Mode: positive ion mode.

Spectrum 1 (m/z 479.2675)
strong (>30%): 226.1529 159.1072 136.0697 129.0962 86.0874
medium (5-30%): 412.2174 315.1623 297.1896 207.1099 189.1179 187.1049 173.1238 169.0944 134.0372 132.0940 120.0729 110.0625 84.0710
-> No formula scored well. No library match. It comes off at 222 s.

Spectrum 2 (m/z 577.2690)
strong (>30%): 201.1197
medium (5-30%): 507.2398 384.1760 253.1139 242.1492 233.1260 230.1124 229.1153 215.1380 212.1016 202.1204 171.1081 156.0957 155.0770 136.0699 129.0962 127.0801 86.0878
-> Best ion formula, uncertain: C23H41N6O9S+. The call may need more than this one scan. It comes off at 220 s.

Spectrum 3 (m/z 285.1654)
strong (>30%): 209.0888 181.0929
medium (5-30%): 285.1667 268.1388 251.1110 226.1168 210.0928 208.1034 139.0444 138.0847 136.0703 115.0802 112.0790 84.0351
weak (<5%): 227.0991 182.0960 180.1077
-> Best ion formula, uncertain: C11H21N6O3+. This scan alone may not settle the call. Much of the strong signal is not assigned to this ion. It comes off at 51 s.

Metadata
Organism or sample type: Kyphosus hawaiiensis
Mass spectrometer: maXis
Preparation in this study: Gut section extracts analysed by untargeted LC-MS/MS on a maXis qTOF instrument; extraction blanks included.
Setting: farmed
Treatment: mixed Sargassum and Gracilaria diet
Material: stomach
Dataset: Kyphosid gut samples from Kona monodiet trials Feb 2020
